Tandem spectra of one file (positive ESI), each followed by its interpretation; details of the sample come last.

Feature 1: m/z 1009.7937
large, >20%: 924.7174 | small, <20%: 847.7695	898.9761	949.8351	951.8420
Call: Best ion formula, uncertain: C65H105N2O6+. Another ion of the same compound would help confirm this. Confidence 0.60. Observed at 1580 s.
Peaks:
- m/z 924.7174 C61H96O6+•

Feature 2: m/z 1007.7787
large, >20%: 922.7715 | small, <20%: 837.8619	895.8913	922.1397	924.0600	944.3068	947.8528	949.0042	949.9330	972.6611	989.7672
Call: Composition C65H103N2O6+; not identified further. Another ion of the same compound would help confirm this. Observed at 1555 s.

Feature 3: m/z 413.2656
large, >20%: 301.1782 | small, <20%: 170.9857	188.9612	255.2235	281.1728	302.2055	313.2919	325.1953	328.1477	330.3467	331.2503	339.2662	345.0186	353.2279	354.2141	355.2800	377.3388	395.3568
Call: Best ion formula, uncertain: C24H38NaO4+. Likely class: Phenol esters. Confidence 0.73. Observed at 2025 s.
Peaks:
- m/z 301.1782 C17H26NaO3+

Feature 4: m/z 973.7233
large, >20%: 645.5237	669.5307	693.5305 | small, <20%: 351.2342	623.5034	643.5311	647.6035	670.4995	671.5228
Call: Composition C63H98NaO6+; not identified further. This scan alone may not settle the call. Observed at 1581 s.

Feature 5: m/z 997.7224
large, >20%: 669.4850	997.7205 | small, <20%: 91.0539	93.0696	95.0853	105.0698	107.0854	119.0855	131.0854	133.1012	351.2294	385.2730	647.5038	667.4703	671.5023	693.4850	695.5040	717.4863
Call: Best ion formula, uncertain: C65H98NaO6+. Observed at 1572 s.
Peaks:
- m/z 91.0539 C7H7+
- m/z 93.0696 C7H9+
- m/z 95.0853 C7H11+
- m/z 105.0698 C8H9+
- m/z 119.0855 C9H11+
- m/z 131.0854 C10H11+
- m/z 133.1012 C10H13+
- m/z 351.2294 C22H32NaO2+
- m/z 647.5038 C43H67O4+
- m/z 695.5040 C47H67O4+
- m/z 997.7205 C65H98NaO6+ (precursor)

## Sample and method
Species: Homo sapiens
MS platform: LTQ Velos ETD
Sample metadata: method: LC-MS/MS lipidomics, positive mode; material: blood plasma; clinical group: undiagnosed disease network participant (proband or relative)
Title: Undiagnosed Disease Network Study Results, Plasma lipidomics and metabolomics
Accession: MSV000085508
